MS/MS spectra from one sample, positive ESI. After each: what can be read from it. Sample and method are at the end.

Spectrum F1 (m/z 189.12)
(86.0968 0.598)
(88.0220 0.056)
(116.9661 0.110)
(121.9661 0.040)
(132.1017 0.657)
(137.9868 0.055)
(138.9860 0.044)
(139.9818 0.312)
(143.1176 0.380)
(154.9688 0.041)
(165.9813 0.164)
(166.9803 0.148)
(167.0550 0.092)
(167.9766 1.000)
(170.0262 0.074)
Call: No confident match or formula. Retention 478 s.

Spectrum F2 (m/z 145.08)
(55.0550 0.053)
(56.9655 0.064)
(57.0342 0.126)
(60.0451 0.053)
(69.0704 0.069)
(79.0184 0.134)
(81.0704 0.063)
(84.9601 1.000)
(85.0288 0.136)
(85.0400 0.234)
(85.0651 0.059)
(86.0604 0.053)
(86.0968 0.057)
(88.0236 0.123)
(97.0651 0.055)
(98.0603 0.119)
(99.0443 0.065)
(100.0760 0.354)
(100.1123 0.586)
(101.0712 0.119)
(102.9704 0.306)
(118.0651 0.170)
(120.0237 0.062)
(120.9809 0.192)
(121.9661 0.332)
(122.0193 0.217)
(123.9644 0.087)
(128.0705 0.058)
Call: Small ions: 86.0968 C5H12N+, 81.0704 C6H9+, 69.0704 C5H9+. Retention 478 s.

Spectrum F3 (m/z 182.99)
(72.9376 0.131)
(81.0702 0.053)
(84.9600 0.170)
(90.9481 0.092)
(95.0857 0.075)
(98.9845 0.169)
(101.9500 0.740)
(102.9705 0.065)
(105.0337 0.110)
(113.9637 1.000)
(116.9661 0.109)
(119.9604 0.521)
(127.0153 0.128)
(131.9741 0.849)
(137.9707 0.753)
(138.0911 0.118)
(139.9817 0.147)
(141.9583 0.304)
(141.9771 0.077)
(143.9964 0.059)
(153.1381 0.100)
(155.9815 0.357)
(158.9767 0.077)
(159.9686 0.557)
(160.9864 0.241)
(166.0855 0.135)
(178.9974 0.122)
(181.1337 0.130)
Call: Likely inorganic or metal-containing ion. Retention 478 s.

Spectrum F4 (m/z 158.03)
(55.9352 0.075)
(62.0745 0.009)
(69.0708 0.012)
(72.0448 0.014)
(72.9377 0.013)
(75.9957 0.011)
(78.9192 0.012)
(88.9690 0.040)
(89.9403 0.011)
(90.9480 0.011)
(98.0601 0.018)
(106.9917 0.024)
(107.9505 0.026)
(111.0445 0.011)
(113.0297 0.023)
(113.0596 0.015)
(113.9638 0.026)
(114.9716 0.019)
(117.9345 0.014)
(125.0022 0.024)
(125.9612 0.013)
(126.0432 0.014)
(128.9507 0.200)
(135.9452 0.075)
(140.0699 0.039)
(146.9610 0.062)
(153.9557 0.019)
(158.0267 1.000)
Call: Likely inorganic or metal-containing ion. Retention 479 s.

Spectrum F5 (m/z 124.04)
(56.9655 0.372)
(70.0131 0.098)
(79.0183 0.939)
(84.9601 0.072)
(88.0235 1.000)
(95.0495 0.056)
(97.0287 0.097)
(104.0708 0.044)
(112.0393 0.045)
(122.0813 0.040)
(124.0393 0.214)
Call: Small ions: 97.0287 C5H5O2+, 79.0183 C5H3O+. Retention 481 s.

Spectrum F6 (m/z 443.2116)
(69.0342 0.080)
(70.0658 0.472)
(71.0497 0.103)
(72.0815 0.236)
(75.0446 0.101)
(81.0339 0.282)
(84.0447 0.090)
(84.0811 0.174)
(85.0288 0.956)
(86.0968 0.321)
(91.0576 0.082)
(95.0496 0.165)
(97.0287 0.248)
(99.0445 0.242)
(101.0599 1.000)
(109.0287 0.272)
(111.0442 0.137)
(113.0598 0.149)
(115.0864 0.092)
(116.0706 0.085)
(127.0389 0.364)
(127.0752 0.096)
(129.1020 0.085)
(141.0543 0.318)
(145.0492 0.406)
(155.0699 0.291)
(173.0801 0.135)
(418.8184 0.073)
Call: Small ions: 127.0752 C7H11O2+, 127.0389 C6H7O3+, 116.0706 C5H10NO2+, 115.0864 C5H11N2O+, 113.0598 C6H9O2+, 111.0442 C6H7O2+, 109.0287 C6H5O2+, 101.0599 C5H9O2+, 99.0445 C5H7O2+, 97.0287 C5H5O2+, 95.0496 C6H7O+, 86.0968 C5H12N+, 85.0288 C4H5O2+, 84.0811 C5H10N+, 84.0447 C4H6NO+, 81.0339 C5H5O+, 75.0446 C3H7O2+, 72.0815 C4H10N+, 71.0497 C4H7O+, 70.0658 C4H8N+, 69.0342 C4H5O+. Retention 483 s.

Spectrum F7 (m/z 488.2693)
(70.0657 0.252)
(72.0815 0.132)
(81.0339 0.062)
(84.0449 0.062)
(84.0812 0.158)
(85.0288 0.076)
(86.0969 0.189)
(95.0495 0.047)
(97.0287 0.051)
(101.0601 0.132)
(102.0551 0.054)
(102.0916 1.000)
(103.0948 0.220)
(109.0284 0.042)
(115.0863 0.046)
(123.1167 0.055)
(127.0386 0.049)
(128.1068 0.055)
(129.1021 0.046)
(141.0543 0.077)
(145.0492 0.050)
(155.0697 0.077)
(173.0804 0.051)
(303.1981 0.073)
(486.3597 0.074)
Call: Small ions: 128.1068 C7H14NO+, 123.1167 C9H15+, 102.0916 C5H12NO+, 102.0551 C4H8NO2+, 101.0601 C5H9O2+, 97.0287 C5H5O2+, 86.0969 C5H12N+, 85.0288 C4H5O2+, 84.0812 C5H10N+, 84.0449 C4H6NO+, 81.0339 C5H5O+, 72.0815 C4H10N+, 70.0657 C4H8N+. Retention 483 s.

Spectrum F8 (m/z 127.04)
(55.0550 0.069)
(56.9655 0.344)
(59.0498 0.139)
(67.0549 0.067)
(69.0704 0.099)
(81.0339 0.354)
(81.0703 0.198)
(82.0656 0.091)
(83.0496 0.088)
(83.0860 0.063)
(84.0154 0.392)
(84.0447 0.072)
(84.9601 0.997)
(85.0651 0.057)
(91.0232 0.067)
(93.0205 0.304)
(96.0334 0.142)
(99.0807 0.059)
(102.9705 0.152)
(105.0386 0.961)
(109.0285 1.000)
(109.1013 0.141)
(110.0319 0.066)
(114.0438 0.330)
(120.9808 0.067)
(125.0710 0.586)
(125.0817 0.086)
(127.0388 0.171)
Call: Small ions: 109.0285 C6H5O2+, 83.0496 C5H7O+, 81.0339 C5H5O+, 67.0549 C5H7+. Retention 483 s.

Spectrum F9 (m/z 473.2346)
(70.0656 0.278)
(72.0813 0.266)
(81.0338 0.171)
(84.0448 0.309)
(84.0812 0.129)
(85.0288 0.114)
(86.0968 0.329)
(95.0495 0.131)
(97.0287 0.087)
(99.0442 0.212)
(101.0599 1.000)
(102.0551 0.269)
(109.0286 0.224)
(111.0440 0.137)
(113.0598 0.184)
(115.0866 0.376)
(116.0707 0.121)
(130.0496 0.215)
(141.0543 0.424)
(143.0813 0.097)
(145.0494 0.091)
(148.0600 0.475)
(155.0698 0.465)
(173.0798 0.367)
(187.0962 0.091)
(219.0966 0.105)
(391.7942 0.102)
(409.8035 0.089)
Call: Small ions: 116.0707 C5H10NO2+, 115.0866 C5H11N2O+, 113.0598 C6H9O2+, 111.0440 C6H7O2+, 109.0286 C6H5O2+, 102.0551 C4H8NO2+, 101.0599 C5H9O2+, 99.0442 C5H7O2+, 97.0287 C5H5O2+, 95.0495 C6H7O+, 86.0968 C5H12N+, 85.0288 C4H5O2+, 84.0812 C5H10N+, 84.0448 C4H6NO+, 81.0338 C5H5O+, 72.0813 C4H10N+, 70.0656 C4H8N+. Retention 484 s.

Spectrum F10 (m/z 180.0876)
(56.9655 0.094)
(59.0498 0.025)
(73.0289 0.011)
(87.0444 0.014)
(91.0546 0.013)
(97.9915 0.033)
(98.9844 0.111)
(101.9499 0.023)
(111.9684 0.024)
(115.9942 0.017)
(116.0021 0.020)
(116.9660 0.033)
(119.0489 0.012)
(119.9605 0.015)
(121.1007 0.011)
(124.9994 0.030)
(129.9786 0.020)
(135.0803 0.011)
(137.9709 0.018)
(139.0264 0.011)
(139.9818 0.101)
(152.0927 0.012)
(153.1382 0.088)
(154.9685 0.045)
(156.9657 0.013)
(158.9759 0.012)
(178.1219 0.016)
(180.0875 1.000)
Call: Small ions: 135.0803 C9H11O+, 87.0444 C4H7O2+, 73.0289 C3H5O2+, 59.0498 C3H7O+. Retention 485 s.

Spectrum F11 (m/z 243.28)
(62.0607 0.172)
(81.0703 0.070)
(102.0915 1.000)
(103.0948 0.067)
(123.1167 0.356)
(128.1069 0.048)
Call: Unassigned. Retention 486 s.

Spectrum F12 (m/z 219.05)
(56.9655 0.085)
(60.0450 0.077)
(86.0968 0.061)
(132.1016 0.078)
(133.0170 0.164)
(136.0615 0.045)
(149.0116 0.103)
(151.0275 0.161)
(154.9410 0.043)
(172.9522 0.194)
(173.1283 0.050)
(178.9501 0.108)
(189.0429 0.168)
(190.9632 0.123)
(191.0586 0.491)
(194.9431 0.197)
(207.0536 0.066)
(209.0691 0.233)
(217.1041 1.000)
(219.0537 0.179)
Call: Small ions: 60.0450 C2H6NO+. Retention 487 s.

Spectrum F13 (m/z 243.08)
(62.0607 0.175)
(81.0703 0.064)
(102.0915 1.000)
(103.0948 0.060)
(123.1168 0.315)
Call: Small ions: 123.1168 C9H15+, 102.0915 C5H12NO+, 81.0703 C6H9+, 62.0607 C2H8NO+. Retention 487 s.

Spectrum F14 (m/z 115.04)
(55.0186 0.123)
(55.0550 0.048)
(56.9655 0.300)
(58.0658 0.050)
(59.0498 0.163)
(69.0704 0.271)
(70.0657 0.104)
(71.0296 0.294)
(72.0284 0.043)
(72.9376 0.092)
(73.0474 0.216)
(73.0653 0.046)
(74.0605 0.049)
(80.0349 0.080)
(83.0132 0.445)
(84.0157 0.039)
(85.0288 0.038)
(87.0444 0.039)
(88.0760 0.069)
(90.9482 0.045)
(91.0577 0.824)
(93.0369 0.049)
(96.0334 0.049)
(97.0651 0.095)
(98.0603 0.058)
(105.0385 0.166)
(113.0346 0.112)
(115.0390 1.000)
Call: Small ions: 83.0132 C4H3O2+, 59.0498 C3H7O+. Retention 487 s.

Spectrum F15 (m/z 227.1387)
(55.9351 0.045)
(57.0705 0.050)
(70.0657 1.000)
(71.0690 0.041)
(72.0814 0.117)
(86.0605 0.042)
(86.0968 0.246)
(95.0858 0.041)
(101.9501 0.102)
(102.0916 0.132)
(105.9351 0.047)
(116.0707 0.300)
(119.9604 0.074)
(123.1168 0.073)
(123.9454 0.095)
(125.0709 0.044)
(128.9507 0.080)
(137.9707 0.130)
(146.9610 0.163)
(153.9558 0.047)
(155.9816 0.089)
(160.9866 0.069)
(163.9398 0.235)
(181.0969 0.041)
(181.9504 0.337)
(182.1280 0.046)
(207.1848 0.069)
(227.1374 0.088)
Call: Small ions: 123.1168 C9H15+, 116.0707 C5H10NO2+, 102.0916 C5H12NO+, 86.0968 C5H12N+, 72.0814 C4H10N+, 70.0657 C4H8N+, 57.0705 C4H9+. Retention 489 s.

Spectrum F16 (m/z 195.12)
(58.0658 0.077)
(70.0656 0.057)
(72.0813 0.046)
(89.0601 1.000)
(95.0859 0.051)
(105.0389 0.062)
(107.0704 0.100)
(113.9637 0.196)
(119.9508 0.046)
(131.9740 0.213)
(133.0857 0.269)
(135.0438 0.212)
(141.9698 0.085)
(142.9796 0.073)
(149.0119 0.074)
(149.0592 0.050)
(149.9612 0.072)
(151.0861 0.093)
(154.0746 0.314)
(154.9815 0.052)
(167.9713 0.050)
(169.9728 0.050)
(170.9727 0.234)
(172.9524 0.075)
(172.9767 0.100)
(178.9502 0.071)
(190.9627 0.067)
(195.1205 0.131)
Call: Small ions: 95.0859 C7H11+. Retention 489 s.

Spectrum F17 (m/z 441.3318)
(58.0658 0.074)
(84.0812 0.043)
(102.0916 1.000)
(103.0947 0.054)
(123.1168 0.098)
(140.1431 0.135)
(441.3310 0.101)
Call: Small ions: 123.1168 C9H15+, 102.0916 C5H12NO+. Retention 490 s.

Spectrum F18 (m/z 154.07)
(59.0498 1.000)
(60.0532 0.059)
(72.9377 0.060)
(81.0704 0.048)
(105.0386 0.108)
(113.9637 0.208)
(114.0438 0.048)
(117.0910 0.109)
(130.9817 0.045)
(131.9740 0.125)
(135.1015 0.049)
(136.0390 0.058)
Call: Unknown. Retention 491 s.

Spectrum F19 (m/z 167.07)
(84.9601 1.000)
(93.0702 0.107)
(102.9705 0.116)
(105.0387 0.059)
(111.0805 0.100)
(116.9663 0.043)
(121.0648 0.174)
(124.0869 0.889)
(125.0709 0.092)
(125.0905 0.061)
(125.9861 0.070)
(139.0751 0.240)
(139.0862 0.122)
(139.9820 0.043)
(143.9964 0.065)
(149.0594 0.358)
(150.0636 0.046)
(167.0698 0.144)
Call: Small ions: 125.0709 C6H9N2O+, 121.0648 C8H9O+, 111.0805 C7H11O+, 93.0702 C7H9+. Retention 491 s.

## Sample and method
Species: Nostoc punctiforme
MS platform: Q Exactive
Preparation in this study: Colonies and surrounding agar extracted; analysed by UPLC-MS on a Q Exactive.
Strain: ATCC 29133 (PCC 73102)
Extract: colony and surrounding agar
Medium: BG11 agar (with nitrogen)
Genotype: pks2 knockout
Dataset: Nostoc punctiforme ATCC 29133
Accession: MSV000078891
